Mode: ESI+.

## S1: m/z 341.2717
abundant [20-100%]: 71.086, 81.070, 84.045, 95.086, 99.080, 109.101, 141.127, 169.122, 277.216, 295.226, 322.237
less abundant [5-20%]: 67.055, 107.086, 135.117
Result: Fragments with one fitting formula: 135.117 C10H15+, 109.101 C8H13+, 107.086 C8H11+, 95.086 C7H11+, 84.045 C4H6NO+, 81.070 C6H9+, 71.086 C5H11+, 67.055 C5H7+. Often a marker: 84.045 (glutamate or glutamine fragment); isomers are possible. No confident formula. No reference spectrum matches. Eluted at 303 s.

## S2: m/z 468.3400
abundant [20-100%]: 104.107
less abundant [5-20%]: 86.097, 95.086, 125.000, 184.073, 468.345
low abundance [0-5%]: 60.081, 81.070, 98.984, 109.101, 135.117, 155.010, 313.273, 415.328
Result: Fragments with one fitting formula: 104.107 C5H14NO+, 95.086 C7H11+, 86.097 C5H12N+. Often a marker: 104.107 (choline); isomers are possible. No confident formula. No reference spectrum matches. Eluted at 304 s.

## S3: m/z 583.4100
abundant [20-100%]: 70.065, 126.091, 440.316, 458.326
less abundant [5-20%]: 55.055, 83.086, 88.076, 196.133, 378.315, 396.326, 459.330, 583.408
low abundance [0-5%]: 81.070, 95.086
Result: C35H55N2O5+; most likely C35H54N2O5 as [M+H]+. No structure assigned. Eluted at 306 s.
Fragment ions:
583.408: precursor
458.326: C28H44NO4+ (C7H11NO lost)
440.316: C28H42NO3+ (C7H13NO2 lost)
396.326: C27H42NO+ (C8H13NO4 lost)
378.315: C27H40N+
196.133: C11H18NO2+
126.091: C7H12NO+
95.086: C7H11+
88.076: C4H10NO+
83.086: C6H11+
81.070: C6H9+
70.065: C4H8N+
55.055: C4H7+

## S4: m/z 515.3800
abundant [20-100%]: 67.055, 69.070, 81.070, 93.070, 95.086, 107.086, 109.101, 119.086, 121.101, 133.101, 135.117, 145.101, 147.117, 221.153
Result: Fragments with one fitting formula: 147.117 C11H15+, 145.101 C11H13+, 135.117 C10H15+, 133.101 C10H13+, 119.086 C9H11+, 109.101 C8H13+, 107.086 C8H11+, 95.086 C7H11+, 93.070 C7H9+, 81.070 C6H9+, 69.070 C5H9+, 67.055 C5H7+. Ranked ion formulas (unconfirmed): C26H51N4O6+ 0.38. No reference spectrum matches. Eluted at 307 s.

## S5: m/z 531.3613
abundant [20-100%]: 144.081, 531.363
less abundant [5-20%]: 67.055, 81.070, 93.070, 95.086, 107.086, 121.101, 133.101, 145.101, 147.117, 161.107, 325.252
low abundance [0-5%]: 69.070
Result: Fragments with one fitting formula: 161.107 C10H13N2+, 147.117 C11H15+, 145.101 C11H13+, 144.081 C10H10N+, 133.101 C10H13+, 107.086 C8H11+, 95.086 C7H11+, 93.070 C7H9+, 81.070 C6H9+, 67.055 C5H7+. Ranked ion formulas (unconfirmed): C31H51N2O3S+ 0.12. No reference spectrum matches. Eluted at 308 s.

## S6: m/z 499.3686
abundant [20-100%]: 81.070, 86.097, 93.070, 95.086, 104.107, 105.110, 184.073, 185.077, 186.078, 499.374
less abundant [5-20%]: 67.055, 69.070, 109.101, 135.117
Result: Fragments with one fitting formula: 135.117 C10H15+, 109.101 C8H13+, 104.107 C5H14NO+, 95.086 C7H11+, 93.070 C7H9+, 86.097 C5H12N+, 81.070 C6H9+, 69.070 C5H9+, 67.055 C5H7+. Often a marker: 104.107 (choline); isomers are possible. No confident formula. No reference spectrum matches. Eluted at 309 s.

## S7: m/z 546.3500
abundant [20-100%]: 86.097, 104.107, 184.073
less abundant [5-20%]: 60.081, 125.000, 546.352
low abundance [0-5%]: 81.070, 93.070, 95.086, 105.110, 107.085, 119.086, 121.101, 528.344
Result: Ion formula probably C26H54NNaO7P+. Another ion of the same compound would help confirm this. Eluted at 312 s.
Fragment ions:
546.352: precursor
104.107: C5H14NO+
86.097: C5H12N+
60.081: C3H10N+

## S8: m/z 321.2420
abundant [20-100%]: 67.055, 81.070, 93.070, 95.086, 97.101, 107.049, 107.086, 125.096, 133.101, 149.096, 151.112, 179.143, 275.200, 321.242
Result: A weak lead: FA 18:4;O ethyl ester, C20H32O3, [M+H]+. Eluted at 313 s.
Fragment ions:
321.242: precursor
275.200: C18H27O2+ (C2H6O lost)
179.143: C12H19O+ (C8H14O2 lost)
151.112: C10H15O+ (C10H18O2 lost)
149.096: C10H13O+ (C10H20O2 lost)
133.101: C10H13+ (C10H20O3 lost)
125.096: C8H13O+ (C12H20O2 lost)
107.086: C8H11+
107.049: C7H7O+
97.101: C7H13+
95.086: C7H11+
93.070: C7H9+
81.070: C6H9+
67.055: C5H7+

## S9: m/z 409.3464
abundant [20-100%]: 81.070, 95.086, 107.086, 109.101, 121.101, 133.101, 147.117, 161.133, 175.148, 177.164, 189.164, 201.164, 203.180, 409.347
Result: Composition C29H45O+; not identified further. A better scan would help confirm this. Eluted at 314 s.
Fragment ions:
409.347: precursor
203.180: C15H23+
201.164: C15H21+
189.164: C14H21+
177.164: C13H21+
175.148: C13H19+
161.133: C12H17+
147.117: C11H15+
133.101: C10H13+
109.101: C8H13+
107.086: C8H11+
95.086: C7H11+
81.070: C6H9+

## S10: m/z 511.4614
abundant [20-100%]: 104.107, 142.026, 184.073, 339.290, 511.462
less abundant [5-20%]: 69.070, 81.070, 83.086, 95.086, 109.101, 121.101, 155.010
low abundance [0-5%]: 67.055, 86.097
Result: Fragments with one fitting formula: 109.101 C8H13+, 104.107 C5H14NO+, 95.086 C7H11+, 86.097 C5H12N+, 83.086 C6H11+, 81.070 C6H9+, 69.070 C5H9+, 67.055 C5H7+. Often a marker: 104.107 (choline); isomers are possible. No confident formula. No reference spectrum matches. Eluted at 314 s.

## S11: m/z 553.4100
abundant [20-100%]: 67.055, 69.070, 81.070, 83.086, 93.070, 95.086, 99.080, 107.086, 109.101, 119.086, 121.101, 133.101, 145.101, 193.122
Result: Ion formula probably C32H57O7+. Another ion of the same compound would help confirm this. Eluted at 315 s.
Fragment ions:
193.122: C12H17O2+
145.101: C11H13+
133.101: C10H13+
119.086: C9H11+
109.101: C8H13+
107.086: C8H11+
99.080: C6H11O+
95.086: C7H11+
93.070: C7H9+
83.086: C6H11+
81.070: C6H9+
69.070: C5H9+
67.055: C5H7+

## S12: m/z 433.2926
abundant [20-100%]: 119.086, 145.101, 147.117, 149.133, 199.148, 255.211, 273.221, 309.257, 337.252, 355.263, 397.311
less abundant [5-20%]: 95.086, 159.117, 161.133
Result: Ion formula probably C26H41O5+. This spectrum alone may not be enough to confirm it. Eluted at 315 s.
Fragment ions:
355.263: C24H35O2+ (C2H6O3 lost)
337.252: C24H33O+ (C2H8O4 lost)
309.257: C23H33+ (C3H8O5 lost)
273.221: C19H29O+ (C7H12O4 lost)
255.211: C19H27+ (C7H14O5 lost)
199.148: C15H19+
161.133: C12H17+
159.117: C12H15+
149.133: C11H17+
147.117: C11H15+
145.101: C11H13+
119.086: C9H11+
95.086: C7H11+
Chance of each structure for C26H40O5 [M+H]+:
CC(=O)OC1CCC2(C)C(CCC3C2CC(=O)C2(C)C(C(C)CCC(=O)O)CCC32)C1, p=0.26
not listed, p=0.74

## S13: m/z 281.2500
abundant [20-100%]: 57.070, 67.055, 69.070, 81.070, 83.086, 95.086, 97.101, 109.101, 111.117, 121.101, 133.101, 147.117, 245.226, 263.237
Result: Fragments with one fitting formula: 81.070 C6H9+, 69.070 C5H9+, 67.055 C5H7+, 57.070 C4H9+. No confident formula. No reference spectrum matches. Eluted at 318 s.

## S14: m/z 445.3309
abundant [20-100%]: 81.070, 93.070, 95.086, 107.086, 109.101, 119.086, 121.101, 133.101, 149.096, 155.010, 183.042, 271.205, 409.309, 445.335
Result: Losses from the precursor: 2 H2O to 409.309. Fragments with one fitting formula: 133.101 C10H13+, 119.086 C9H11+, 109.101 C8H13+, 107.086 C8H11+, 95.086 C7H11+, 93.070 C7H9+, 81.070 C6H9+. No confident formula. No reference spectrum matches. Eluted at 319 s.

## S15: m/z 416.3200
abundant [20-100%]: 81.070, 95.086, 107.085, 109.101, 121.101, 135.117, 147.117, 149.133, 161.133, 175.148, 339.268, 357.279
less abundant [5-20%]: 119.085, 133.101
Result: Fragments with one fitting formula: 161.133 C12H17+, 149.133 C11H17+, 147.117 C11H15+, 135.117 C10H15+, 133.101 C10H13+, 119.085 C9H11+, 109.101 C8H13+, 107.085 C8H11+, 95.086 C7H11+, 81.070 C6H9+. No confident formula. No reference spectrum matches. Eluted at 323 s.

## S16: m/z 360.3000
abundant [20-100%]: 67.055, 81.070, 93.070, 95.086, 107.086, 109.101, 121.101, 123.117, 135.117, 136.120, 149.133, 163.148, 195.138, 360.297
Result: Fragments with one fitting formula: 163.148 C12H19+, 149.133 C11H17+, 135.117 C10H15+, 123.117 C9H15+, 109.101 C8H13+, 107.086 C8H11+, 95.086 C7H11+, 93.070 C7H9+, 81.070 C6H9+, 67.055 C5H7+. Ranked ion formulas (unconfirmed): C22H38N3O+ 0.24. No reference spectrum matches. Eluted at 324 s.

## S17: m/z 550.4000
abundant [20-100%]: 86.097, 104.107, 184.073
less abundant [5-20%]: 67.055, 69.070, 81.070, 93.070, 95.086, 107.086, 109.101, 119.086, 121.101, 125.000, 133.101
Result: Fragments with one fitting formula: 133.101 C10H13+, 119.086 C9H11+, 109.101 C8H13+, 107.086 C8H11+, 104.107 C5H14NO+, 95.086 C7H11+, 93.070 C7H9+, 86.097 C5H12N+, 81.070 C6H9+, 69.070 C5H9+, 67.055 C5H7+. Often a marker: 104.107 (choline); isomers are possible. Ranked ion formulas (unconfirmed): C32H57NO4P+ 0.27. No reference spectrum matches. Eluted at 327 s.

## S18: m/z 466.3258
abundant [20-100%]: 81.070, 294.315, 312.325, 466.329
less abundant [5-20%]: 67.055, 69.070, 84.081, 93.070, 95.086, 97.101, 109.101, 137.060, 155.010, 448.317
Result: Ion formula probably C23H49NO6P+. A better scan would help confirm this. Eluted at 327 s.
Fragment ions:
466.329: precursor
448.317: C23H47NO5P+ (H2O lost)
312.325: C20H42NO+ (C3H7O5P lost)
294.315: C20H40N+ (C3H9O6P lost)
155.010: C3H8O5P+
137.060: C8H9O2+
109.101: C8H13+
97.101: C7H13+
95.086: C7H11+
93.070: C7H9+
84.081: C5H10N+
81.070: C6H9+
69.070: C5H9+
67.055: C5H7+

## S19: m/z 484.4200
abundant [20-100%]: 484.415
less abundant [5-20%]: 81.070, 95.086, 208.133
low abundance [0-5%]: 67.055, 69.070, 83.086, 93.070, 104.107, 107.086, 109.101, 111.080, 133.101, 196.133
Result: Fragments with one fitting formula: 133.101 C10H13+, 109.101 C8H13+, 107.086 C8H11+, 104.107 C5H14NO+, 95.086 C7H11+, 93.070 C7H9+, 83.086 C6H11+, 81.070 C6H9+, 69.070 C5H9+, 67.055 C5H7+. Often a marker: 104.107 (choline); isomers are possible. No confident formula. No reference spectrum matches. Eluted at 327 s.

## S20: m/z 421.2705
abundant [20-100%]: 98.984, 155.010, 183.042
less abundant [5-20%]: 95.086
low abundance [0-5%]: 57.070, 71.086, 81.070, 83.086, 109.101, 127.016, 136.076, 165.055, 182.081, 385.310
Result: Ion formula probably C21H42O6P+. Eluted at 329 s.
Fragment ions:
183.042: C5H12O5P+
155.010: C3H8O5P+
98.984: H4O4P+
95.086: C7H11+

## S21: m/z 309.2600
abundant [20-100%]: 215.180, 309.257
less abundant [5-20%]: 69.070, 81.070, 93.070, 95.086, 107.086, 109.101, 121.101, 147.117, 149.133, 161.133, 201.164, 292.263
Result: Fragments with one fitting formula: 149.133 C11H17+, 109.101 C8H13+, 107.086 C8H11+, 95.086 C7H11+, 93.070 C7H9+, 81.070 C6H9+, 69.070 C5H9+. No confident formula. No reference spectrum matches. Eluted at 329 s.

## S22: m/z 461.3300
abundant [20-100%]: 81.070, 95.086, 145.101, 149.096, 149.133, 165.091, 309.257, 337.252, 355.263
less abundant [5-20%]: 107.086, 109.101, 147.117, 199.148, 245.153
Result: C28H45O5+; most likely C28H44O5 as [M+H]+. No structure assigned. Likely class: Steroids and steroid derivatives. Eluted at 330 s.
Fragment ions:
355.263: C24H35O2+ (C4H10O3 lost)
309.257: C23H33+ (C5H12O5 lost)
245.153: C16H21O2+
199.148: C15H19+
165.091: C10H13O2+
149.133: C11H17+
149.096: C10H13O+
147.117: C11H15+
145.101: C11H13+
109.101: C8H13+
107.086: C8H11+
95.086: C7H11+
81.070: C6H9+
Chance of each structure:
CC(CCC(=O)OCCOCCO)C1CCC2C3CCC4CC(O)CCC4(C)C3CC(=O)C12C as [M+H-H2O]+ (in silico), p=0.12
CCOC(=O)C1CCC2(C)C(CCC3C2CC(=O)C2(C)C(C(C)CCC(=O)OC)CCC32)C1 as [M+H]+, p=0.10
CC(CCC(=O)OCC=CCO)C1CCC2C3CCC4CC(O)CCC4(C)C3CC(=O)C12C as [M+H]+, p=0.09
CCOC(=O)CCC(C)C1CCC2C3CCC4CC(OC(C)=O)CCC4(C)C3CC(=O)C12C as [M+H]+, p=0.03
not listed, p=0.66

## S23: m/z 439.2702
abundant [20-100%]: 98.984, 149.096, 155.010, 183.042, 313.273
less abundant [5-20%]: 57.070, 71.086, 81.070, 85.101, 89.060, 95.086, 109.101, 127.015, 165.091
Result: Fragments with one fitting formula: 109.101 C8H13+, 95.086 C7H11+, 89.060 C4H9O2+, 85.101 C6H13+, 81.070 C6H9+, 71.086 C5H11+, 57.070 C4H9+. No confident formula. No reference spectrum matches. Eluted at 331 s.

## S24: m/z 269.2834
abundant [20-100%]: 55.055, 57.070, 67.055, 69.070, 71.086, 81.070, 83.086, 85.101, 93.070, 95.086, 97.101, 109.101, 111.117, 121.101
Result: A weak lead: FOH 18:1, C18H36O, [M+H]+. Eluted at 331 s.
Fragment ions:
111.117: C8H15+ (C10H22O lost)
109.101: C8H13+ (C10H24O lost)
97.101: C7H13+ (C11H24O lost)
95.086: C7H11+ (C11H26O lost)
85.101: C6H13+ (C12H24O lost)
83.086: C6H11+ (C12H26O lost)
81.070: C6H9+ (C12H28O lost)
71.086: C5H11+ (C13H26O lost)
69.070: C5H9+
67.055: C5H7+
57.070: C4H9+
55.055: C4H7+

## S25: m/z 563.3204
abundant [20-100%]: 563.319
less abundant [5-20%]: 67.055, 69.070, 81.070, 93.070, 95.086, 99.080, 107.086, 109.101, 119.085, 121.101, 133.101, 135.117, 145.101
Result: Ion formula probably C31H47O9+. Eluted at 333 s.
Fragment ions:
563.319: precursor
145.101: C11H13+
135.117: C10H15+
133.101: C10H13+
119.085: C9H11+
109.101: C8H13+
107.086: C8H11+
99.080: C6H11O+
95.086: C7H11+
93.070: C7H9+
81.070: C6H9+
69.070: C5H9+
67.055: C5H7+

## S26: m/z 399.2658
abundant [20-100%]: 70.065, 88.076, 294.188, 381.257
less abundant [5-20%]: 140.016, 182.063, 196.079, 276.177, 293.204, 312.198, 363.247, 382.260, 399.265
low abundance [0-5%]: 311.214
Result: Ion formula probably C21H39N2O3S+. Eluted at 334 s.
Fragment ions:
399.265: precursor
381.257: C21H37N2O2S+ (H2O lost)
363.247: C21H35N2OS+ (2 H2O lost)
312.198: C17H30NO2S+ (C4H9NO lost)
311.214: C17H31N2OS+ (C4H8O2 lost)
294.188: C17H28NOS+ (C4H11NO2 lost)
293.204: C17H29N2S+ (C4H10O3 lost)
196.079: C10H14NOS+
182.063: C9H12NOS+
140.016: C6H6NOS+
88.076: C4H10NO+
70.065: C4H8N+

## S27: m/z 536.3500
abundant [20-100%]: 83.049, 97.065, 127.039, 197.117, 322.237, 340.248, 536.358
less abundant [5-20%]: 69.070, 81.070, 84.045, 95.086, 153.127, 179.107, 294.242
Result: Fragments with one fitting formula: 95.086 C7H11+, 84.045 C4H6NO+, 81.070 C6H9+, 69.070 C5H9+. Often a marker: 84.045 (glutamate or glutamine fragment); isomers are possible. No confident formula. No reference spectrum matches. Eluted at 334 s.

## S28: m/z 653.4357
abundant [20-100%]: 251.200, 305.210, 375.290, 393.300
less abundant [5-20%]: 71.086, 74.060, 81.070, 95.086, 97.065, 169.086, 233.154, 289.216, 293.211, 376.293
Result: Fragments with one fitting formula: 95.086 C7H11+, 81.070 C6H9+, 74.060 C3H8NO+, 71.086 C5H11+. Ranked ion formulas (unconfirmed): C35H61N2O9+ 0.09. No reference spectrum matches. Eluted at 335 s.

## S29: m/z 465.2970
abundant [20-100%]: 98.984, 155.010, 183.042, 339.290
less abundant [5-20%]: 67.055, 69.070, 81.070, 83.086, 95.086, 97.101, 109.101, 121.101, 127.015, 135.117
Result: Tentatively CCCCCCCCC=CCCCCCCCC(=O)OCC(O)COP(=O)(O)OCC or a related isomer (C23H45O7P, [M+H]+). Likely class: Glycerophospholipids. Eluted at 336 s.
Fragment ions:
339.290: C21H39O3+ (C2H7O4P lost)
183.042: C5H12O5P+
155.010: C3H8O5P+
135.117: C10H15+
127.015: C2H8O4P+
109.101: C8H13+
98.984: H4O4P+
97.101: C7H13+
95.086: C7H11+
83.086: C6H11+
81.070: C6H9+
69.070: C5H9+
67.055: C5H7+
Chance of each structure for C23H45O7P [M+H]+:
CCCCCCCCC=CCCCCCCCC(=O)OCC(O)COP(=O)(O)OCC, p=0.51
CCCCCCCCC=CCCCCCCCC(=O)OCC(O)COP(=O)(OC)OC, p=0.10
not listed, p=0.39

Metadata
Species: Homo sapiens
MS platform: Q Exactive
Preparation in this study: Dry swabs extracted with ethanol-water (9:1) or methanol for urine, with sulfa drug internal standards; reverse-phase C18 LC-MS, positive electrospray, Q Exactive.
Extract: ethanol-water (9:1)
Material: feces
Clinical group: healthy
Method: C18 positive ESI, Q Exactive
Title: Amerindians UrbanizationGradient
MassIVE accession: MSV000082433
